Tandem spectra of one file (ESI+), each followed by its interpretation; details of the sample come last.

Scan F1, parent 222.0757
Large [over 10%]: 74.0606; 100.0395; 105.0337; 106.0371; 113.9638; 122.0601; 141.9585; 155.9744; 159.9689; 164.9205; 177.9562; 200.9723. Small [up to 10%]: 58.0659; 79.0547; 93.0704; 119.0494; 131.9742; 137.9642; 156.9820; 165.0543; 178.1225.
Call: Tentatively 4-benzamido-4-oxobutanoic acid, O=C(O)CCC(=O)NC(=O)c1ccccc1 (C11H11NO4, [M+H]+). Class: Benzene and substituted derivatives. Estimated probability 0.55. It comes off at 155 s.
Assigned peaks: 58.0659 C3H8N+ (loss of C8H4O4); 74.0606 C3H8NO+ (loss of C8H4O3); 79.0547 C6H7+ (loss of C5H5NO4); 100.0395 C4H6NO2+ (loss of C7H6O2); 105.0337 C7H5O+ (loss of C4H7NO3); 119.0494 C8H7O+ (loss of C3H5NO3); 122.0601 C7H8NO+ (loss of C4H4O3); 165.0543 C9H9O3+ (loss of C2H3NO)
Structure candidates for C11H11NO4 [M+H]+, most likely first: 4-benzamido-4-oxobutanoic acid, O=C(O)CCC(=O)NC(=O)c1ccccc1: 0.55; something else: 0.45

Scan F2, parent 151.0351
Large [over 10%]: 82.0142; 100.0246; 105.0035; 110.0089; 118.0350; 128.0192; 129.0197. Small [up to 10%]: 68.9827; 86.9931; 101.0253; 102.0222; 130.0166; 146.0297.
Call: Probably not a sample metabolite as such: magnesium adduct ion, MgC5H7N2O2+. Estimated probability 0.79. It comes off at 155 s.

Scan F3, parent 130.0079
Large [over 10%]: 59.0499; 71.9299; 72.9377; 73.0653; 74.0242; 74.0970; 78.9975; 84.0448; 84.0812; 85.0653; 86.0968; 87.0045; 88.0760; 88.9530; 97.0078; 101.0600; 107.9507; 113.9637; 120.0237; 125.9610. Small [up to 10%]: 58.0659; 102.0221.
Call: No formula scored well. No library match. It comes off at 159 s.

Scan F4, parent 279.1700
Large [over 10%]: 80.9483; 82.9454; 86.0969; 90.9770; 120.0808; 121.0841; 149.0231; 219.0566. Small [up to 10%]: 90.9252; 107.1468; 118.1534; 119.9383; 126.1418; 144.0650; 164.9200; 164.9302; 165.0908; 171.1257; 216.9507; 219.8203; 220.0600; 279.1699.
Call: Likely formula C15H22N2O3 ([M+H]+, ion C15H23N2O3+). It comes off at 156 s.

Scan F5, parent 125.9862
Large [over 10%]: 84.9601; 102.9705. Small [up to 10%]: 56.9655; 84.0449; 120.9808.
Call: Probably not a sample metabolite as such: calcium adduct ion, CaC3H4NO2+. Estimated probability 0.65. It comes off at 157 s.

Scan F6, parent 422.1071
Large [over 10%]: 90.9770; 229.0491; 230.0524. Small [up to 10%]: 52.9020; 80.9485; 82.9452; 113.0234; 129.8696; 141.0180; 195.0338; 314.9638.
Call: [M+NH4]+ of C19H16O10; a weak lead is O=C(O)C1OC(Oc2ccc3c(c2)oc(=O)c2ccc(O)cc23)C(O)C(O)C1O or something close to it. Estimated probability 0.51. It comes off at 161 s.
Assigned peaks: 113.0234 C5H5O3+; 141.0180 C6H5O4+; 229.0491 C13H9O4+ (loss of C6H11NO6)
Structure candidates for C19H16O10 [M+NH4]+, most likely first: O=C(O)C1OC(Oc2ccc3c(c2)oc(=O)c2cc(O)ccc23)C(O)C(O)C1O: 0.07; urolithin A 8-O-glucuronide, O=C(O)C1OC(Oc2ccc3c(c2)c(=O)oc2cc(O)ccc23)C(O)C(O)C1O: 0.06; O=C(O)C1OC(Oc2ccc3c(c2)oc(=O)c2ccc(O)cc23)C(O)C(O)C1O: 0.05; something else: 0.82

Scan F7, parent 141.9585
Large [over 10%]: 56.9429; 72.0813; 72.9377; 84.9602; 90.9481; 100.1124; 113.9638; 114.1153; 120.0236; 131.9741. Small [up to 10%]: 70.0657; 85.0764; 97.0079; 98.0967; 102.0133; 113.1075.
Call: Reads as inorganic or metal-containing ion. Estimated probability 0.80. It comes off at 154 s.

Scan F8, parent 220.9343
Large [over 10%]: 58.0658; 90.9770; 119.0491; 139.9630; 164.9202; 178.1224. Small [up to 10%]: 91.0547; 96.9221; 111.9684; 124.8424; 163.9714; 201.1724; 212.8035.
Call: Reads as inorganic or metal-containing ion. Estimated probability 0.80. It comes off at 163 s.

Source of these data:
Sample origin: Homo sapiens
Mass spectrometer: Q Exactive
Study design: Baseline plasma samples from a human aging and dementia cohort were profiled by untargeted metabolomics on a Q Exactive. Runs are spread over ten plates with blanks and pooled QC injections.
Material: blood plasma
Project: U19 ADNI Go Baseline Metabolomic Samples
